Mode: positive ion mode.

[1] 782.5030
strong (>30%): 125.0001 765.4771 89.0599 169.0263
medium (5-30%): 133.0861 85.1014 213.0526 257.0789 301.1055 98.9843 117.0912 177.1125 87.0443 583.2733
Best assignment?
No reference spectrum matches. Formula: undetermined. Precursor loses NH3 to 765.4771. Low-mass fragments fit 117.0912 C6H13O2+, 89.0599 C4H9O2+, 87.0443 C4H7O2+, 85.1014 C6H13+. RT = 10.5 min

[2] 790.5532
strong (>30%): 227.2011 [C14H27O2+]
medium (5-30%): 89.0600 [C4H9O2+] 133.0862
weak (<5%): 177.1125 87.0443 184.0738 95.0855 271.2277
What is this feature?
Likely CCCCCCCCCCCC(=O)OCCOCCOCCOCCOCCOCCOCCOCCOCCOCCOCCOCCOCCO or a close isomer (C38H76O15, [M+NH4]+). (p = 0.72). RT = 10.5 min.
Possible structures for C38H76O15 [M+NH4]+ (probability): CCCCCCCCCCCC(=O)OCCOCCOCCOCCOCCOCCOCCOCCOCCOCCOCCOCCOCCO: 72%; not listed: 28%

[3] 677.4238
strong (>30%): 125.0000 [C2H6O4P+] 89.0599 [C4H9O2+] 169.0263 [C4H10O5P+]
medium (5-30%): 133.0861 85.1014 [C6H13+] 677.4311 [C31H66O13P+ (precursor)] 575.4139 98.9843 [H4O4P+] 213.0525 [C6H14O6P+] 257.0788 [C8H18O7P+] 495.2207 [C18H40O13P+ (C13H26 lost)] 301.1053 [C10H22O8P+] 177.1124
weak (<5%): 87.0442
What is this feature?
Tentatively CCCCCCCCCCCCCOCCOCCOCCOCCOCCOCCOCCOCCOCCOP(=O)(O)O or a related isomer (C31H65O13P, [M+H]+). Class: Organic phosphoric acids and derivatives. (p = 0.65). RT = 10.4 min.
Possible structures for C31H65O13P [M+H]+ (probability): CCCCCCCCCCCCCOCCOCCOCCOCCOCCOCCOCCOCCOCCOP(=O)(O)O: 65%; not listed: 35%

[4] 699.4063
strong (>30%): 227.2011 [C14H27O2+] 699.4055 [C31H65NaO13P+ (precursor)]
medium (5-30%): 619.4405 [C31H64NaO10+ (HPO3 lost)] 103.0392 [C4H7O3+] 89.0599 [C4H9O2+]
weak (<5%): 499.1930 [C18H37NaO12P+] 557.4029 133.0863 87.0443 184.0739 681.3994 95.0857 575.4135 411.1388
Best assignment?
Best ion formula, uncertain: C31H65NaO13P+. A better scan would help confirm this. (p = 0.73). RT = 10.5 min.
Possible structures for C31H65O13P [M+Na]+ (probability): CCCCCCCCCCCCCOCCOCCOCCOCCOCCOCCOCCOCCOCCOP(=O)(O)O: 34%; not listed: 66%

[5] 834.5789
strong (>30%): 227.2010 [C14H27O2+]
medium (5-30%): 89.0599 [C4H9O2+] 133.0861
weak (<5%): 87.0444 177.1125 184.0737 95.0858 271.2269 109.1014
What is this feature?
Likely CCCCCCCCCCCC(=O)OCCOCCOCCOCCOCCOCCOCCOCCOCCOCCOCCOCCOCCOCCO or a close isomer (C40H80O16, [M+NH4]+). Class: Fatty Acyls. (p = 0.74). RT = 10.5 min.
Possible structures for C40H80O16 [M+NH4]+ (probability): CCCCCCCCCCCC(=O)OCCOCCOCCOCCOCCOCCOCCOCCOCCOCCOCCOCCOCCOCCO: 74%; not listed: 26%

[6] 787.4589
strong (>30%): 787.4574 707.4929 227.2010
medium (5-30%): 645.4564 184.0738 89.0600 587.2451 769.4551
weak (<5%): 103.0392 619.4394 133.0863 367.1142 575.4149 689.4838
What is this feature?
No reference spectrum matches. Formula: undetermined. Precursor loses HPO3 to 707.4929. Low-mass fragments fit 103.0392 C4H7O3+, 89.0600 C4H9O2+. RT = 10.5 min

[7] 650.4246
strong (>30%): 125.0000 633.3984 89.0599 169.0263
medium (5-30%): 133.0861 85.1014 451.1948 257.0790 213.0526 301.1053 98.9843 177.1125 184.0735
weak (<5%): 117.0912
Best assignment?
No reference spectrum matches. Ranked ion formulas (unconfirmed): C34H61NNaO9+ 0.40. Precursor loses NH3 to 633.3984. Low-mass fragments fit 89.0599 C4H9O2+, 85.1014 C6H13+. RT = 10.4 min

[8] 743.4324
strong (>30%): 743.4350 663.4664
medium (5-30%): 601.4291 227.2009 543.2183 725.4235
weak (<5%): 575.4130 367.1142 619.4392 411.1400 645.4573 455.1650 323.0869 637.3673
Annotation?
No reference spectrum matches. Formula: undetermined. Precursor loses H2O to 725.4235, HPO3 to 663.4664. RT = 10.5 min

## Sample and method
Source given for the study: environmental samples
Instrument: Q Exactive
Study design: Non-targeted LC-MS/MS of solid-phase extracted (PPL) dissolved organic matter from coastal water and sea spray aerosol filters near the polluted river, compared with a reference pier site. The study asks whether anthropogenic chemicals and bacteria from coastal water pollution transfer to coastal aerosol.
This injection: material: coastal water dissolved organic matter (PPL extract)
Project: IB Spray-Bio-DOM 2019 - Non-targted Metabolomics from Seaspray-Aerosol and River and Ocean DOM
